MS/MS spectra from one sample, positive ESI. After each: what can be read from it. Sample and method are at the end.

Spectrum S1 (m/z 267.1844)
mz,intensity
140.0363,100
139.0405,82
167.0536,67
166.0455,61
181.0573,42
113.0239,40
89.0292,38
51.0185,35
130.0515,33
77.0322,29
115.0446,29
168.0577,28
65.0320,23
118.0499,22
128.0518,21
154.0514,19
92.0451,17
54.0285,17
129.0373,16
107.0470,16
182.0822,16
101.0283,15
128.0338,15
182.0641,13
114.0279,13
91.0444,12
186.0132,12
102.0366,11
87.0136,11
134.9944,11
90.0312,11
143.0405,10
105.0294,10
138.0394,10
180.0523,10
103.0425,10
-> Best ion formula, uncertain: C18H23N2+. This scan alone may not settle the call. Much of the strong signal is not assigned to this ion. Elutes at 1.8 min.

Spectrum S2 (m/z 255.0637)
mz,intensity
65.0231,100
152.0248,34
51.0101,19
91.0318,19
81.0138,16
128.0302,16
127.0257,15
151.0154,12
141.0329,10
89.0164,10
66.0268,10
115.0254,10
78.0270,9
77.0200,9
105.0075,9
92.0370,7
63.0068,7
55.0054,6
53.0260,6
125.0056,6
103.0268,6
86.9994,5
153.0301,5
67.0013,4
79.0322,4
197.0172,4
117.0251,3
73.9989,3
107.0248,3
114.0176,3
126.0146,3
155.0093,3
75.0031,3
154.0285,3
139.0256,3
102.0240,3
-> Ion formula C15H11O4+; adduct and structure open. This scan alone may not settle the call. Elutes at 1.5 min.

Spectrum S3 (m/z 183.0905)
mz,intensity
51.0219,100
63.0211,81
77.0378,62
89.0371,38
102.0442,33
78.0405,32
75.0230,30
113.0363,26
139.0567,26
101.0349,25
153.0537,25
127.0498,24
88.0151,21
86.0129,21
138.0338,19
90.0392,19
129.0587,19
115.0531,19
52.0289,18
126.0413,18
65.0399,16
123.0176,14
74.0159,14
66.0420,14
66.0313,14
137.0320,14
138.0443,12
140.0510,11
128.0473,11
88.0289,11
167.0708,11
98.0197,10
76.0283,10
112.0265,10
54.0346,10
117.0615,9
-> Ion formula C12H11N2+; adduct and structure open. This scan alone may not settle the call. Elutes at 1.7 min.

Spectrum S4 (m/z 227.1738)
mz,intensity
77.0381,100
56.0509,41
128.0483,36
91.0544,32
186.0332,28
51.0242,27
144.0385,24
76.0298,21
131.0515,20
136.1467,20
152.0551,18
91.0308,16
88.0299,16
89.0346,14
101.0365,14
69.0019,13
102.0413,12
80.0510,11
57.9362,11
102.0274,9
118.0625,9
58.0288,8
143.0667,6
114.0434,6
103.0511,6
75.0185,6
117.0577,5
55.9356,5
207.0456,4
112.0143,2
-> Ion C12H23N2O2+, likely [M+H]+ of C12H22N2O2; structure open. This scan alone may not settle the call. Elutes at 1.5 min.
Ranked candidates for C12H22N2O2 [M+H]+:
  1-N,2-N-bis(prop-2-enoxy)cyclohexane-1,2-diamine, C=CCONC1CCCCC1NOCC=C, p=0.31
  1-(2-aminoethylamino)-2-cyclooct-2-yn-1-yloxyethanol, NCCNC(O)COC1C#CCCCCC1, p=0.03
  not listed, p=0.66
Peak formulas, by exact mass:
  m/z 103.0511 C3H7N2O2+
  m/z 91.0544 C7H7+
  m/z 89.0346 C2H5N2O2+
  m/z 77.0381 C6H5+
  m/z 58.0288 C2H4NO+
  m/z 56.0509 C3H6N+
  m/z 51.0242 C4H3+

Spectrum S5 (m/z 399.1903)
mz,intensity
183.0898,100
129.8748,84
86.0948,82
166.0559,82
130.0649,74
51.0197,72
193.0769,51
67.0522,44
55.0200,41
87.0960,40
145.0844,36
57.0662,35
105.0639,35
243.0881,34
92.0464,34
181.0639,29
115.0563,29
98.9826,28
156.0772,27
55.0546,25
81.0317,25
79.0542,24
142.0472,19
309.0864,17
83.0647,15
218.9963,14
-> Low-mass fragments fit 130.0649 C9H8N+, 105.0639 C3H9N2O2+, 86.0948 C5H12N+, 79.0542 C6H7+, 55.0546 C4H7+. Elutes at 1.7 min.

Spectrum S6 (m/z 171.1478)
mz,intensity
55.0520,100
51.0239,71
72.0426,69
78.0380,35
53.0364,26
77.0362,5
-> Best ion formula, uncertain: C9H19N2O+. Much of the strong signal is not assigned to this ion. Elutes at 1.6 min.

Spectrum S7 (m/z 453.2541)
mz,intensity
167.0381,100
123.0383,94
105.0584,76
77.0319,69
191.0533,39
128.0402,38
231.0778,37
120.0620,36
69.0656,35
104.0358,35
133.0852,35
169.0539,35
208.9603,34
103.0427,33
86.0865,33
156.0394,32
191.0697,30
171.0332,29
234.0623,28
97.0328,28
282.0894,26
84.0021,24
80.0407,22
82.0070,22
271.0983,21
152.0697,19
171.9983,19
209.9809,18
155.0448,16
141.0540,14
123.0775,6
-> Ion formula C21H38N2NaO7+; adduct and structure open. Another ion of the same compound would help confirm this. Elutes at 1.8 min.

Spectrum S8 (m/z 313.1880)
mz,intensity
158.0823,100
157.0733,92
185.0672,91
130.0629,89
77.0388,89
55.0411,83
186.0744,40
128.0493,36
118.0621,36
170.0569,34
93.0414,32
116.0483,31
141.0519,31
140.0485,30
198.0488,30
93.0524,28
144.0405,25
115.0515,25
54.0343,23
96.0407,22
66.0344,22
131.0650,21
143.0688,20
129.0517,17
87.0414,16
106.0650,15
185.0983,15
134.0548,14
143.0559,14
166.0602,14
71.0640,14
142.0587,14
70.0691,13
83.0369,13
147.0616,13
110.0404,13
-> Best ion formula, uncertain: C19H25N2O2+. Much of the strong signal is not assigned to this ion. Elutes at 1.7 min.

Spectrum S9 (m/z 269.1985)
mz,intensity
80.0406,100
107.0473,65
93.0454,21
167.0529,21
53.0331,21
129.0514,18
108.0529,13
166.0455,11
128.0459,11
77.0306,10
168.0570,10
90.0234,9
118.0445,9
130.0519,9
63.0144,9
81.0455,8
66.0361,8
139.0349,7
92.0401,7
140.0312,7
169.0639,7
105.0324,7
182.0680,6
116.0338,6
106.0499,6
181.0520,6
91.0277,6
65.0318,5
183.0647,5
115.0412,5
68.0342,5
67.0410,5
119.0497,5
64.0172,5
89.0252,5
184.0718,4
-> Ion formula C18H25N2+; adduct and structure open. This scan alone may not settle the call. Much of the strong signal is not assigned to this ion. Elutes at 1.9 min.

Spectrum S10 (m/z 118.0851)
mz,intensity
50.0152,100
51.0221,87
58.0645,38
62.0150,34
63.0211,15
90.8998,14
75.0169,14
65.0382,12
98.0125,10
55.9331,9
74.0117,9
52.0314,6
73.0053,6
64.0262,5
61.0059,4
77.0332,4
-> Best ion formula, uncertain: C5H12NO2+. Elutes at 1.7 min.
Peak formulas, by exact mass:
  m/z 65.0382 C5H5+ (2 H2O + NH3 lost)
  m/z 58.0645 C3H8N+ (C2H4O2 lost)
  m/z 51.0221 C4H3+ (CH9NO2 lost)

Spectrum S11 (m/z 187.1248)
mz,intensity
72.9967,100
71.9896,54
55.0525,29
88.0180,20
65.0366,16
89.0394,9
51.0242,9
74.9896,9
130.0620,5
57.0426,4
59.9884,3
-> Ion C9H19N2S+, likely [M+H]+ of C9H18N2S; structure open. Elutes at 1.8 min.
Peak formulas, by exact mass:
  m/z 89.0394 C7H5+ (C2H14N2S lost)
  m/z 71.9896 C2H2NS+
  m/z 55.0525 C4H7+
  m/z 51.0242 C4H3+

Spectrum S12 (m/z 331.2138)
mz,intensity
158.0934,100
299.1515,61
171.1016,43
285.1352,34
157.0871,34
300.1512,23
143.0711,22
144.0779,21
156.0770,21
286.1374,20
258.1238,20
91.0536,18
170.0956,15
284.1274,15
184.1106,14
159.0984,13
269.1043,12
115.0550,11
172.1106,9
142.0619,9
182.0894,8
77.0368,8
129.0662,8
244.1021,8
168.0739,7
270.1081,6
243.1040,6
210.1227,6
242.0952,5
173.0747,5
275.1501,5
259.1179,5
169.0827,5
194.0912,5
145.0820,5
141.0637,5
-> Best ion formula, uncertain: C23H27N2+. This scan alone may not settle the call. Much of the strong signal is not assigned to this ion. Elutes at 1.8 min.

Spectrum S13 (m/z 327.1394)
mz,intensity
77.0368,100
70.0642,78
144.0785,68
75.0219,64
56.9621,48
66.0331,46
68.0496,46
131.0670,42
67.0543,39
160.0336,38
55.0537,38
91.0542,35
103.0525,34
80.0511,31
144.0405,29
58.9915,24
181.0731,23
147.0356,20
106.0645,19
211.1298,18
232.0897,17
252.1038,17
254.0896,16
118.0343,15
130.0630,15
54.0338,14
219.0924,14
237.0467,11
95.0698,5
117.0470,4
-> Low-mass fragments fit 91.0542 C7H7+, 70.0642 C4H8N+, 68.0496 C4H6N+, 67.0543 C5H7+, 55.0537 C4H7+, 54.0338 C3H4N+. Elutes at 1.7 min.

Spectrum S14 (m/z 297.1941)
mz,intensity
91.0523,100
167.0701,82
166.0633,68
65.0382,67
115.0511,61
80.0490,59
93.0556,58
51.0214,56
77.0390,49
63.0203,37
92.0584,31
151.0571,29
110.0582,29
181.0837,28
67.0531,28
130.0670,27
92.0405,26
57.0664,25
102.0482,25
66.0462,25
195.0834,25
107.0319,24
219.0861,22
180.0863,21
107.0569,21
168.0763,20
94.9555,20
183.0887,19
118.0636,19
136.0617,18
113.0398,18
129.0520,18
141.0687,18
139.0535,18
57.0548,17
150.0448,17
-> Ion formula C19H25N2O+; adduct and structure open. This scan alone may not settle the call. Much of the strong signal is not assigned to this ion. Elutes at 1.7 min.

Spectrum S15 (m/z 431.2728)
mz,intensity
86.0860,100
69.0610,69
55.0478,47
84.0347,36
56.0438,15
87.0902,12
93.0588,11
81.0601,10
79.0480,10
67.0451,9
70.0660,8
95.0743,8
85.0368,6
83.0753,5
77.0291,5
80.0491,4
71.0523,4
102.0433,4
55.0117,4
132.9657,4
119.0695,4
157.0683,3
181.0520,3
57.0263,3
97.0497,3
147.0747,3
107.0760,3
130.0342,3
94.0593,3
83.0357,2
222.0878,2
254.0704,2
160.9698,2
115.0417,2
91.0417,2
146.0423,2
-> Ion formula C21H39N2O7+; adduct and structure open. This scan alone may not settle the call. Much of the strong signal is not assigned to this ion. Elutes at 1.8 min.

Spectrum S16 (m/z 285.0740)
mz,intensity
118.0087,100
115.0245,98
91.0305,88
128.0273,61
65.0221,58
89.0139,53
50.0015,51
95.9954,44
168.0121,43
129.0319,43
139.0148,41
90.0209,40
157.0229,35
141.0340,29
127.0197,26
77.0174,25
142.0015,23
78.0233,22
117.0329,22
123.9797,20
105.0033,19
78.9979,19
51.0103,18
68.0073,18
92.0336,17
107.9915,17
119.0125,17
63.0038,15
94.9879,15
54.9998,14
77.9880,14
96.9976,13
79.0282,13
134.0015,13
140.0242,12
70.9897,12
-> Ion formula C16H13O5+; adduct and structure open. This scan alone may not settle the call. Much of the strong signal is not assigned to this ion. Elutes at 1.5 min.

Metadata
Source: Antarctic bacteria
Acquired on: Agilent QTOF
Sample: medium: IMA
Dataset: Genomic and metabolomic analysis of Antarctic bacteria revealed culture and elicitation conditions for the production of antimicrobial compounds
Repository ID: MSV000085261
